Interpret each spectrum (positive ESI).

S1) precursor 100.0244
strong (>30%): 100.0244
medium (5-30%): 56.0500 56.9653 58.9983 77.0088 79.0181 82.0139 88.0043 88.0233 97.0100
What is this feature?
Mass differences fit H2O to 82.0139. Observed at 14 s.

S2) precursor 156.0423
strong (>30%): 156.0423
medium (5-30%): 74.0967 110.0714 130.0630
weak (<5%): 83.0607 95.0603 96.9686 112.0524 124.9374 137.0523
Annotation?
Likely inorganic or metal-containing ion. This scan alone may not settle the call. Observed at 14 s.

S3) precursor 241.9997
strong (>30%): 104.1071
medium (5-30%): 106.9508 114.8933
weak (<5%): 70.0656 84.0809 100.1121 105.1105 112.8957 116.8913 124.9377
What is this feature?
Likely inorganic or metal-containing ion. This scan alone may not settle the call. Observed at 15 s.

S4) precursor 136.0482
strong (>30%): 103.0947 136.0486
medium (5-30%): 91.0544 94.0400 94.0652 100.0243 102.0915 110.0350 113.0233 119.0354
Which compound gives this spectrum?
Tentative composition C4H7N3NaO+. Another ion of the same compound would help confirm this. Observed at 15 s.

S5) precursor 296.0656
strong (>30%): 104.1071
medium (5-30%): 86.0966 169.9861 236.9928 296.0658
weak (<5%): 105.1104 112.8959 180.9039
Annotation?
[M+K]+ of C8H20NO6P, probably Glycero-3-phosphocholine, C[N+](C)(C)CCOP(=O)([O-])OCC(O)CO. Observed at 15 s.
Assigned peaks: 86.0966 C5H12N+; 104.1071 C5H14NO+ choline; 236.9928 C5H11KO6P+; 296.0658 C8H20KNO6P+ precursor
Candidates for C8H20NO6P [M+K]+, with the chance of each: Glycero-3-phosphocholine, C[N+](C)(C)CCOP(=O)([O-])OCC(O)CO 0.79; not listed 0.21

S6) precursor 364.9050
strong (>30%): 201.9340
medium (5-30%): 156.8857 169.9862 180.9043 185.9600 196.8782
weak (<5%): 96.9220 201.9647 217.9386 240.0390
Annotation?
Likely inorganic or metal-containing ion. Observed at 17 s.

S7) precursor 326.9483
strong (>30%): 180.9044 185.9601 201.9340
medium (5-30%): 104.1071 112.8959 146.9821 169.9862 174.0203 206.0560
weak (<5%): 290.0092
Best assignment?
Likely inorganic or metal-containing ion. Observed at 17 s.

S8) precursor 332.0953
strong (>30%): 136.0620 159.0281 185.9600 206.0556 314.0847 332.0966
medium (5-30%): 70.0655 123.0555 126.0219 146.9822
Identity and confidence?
The ion is C11H19NNaO9+. This scan alone may not settle the call. Observed at 19 s.
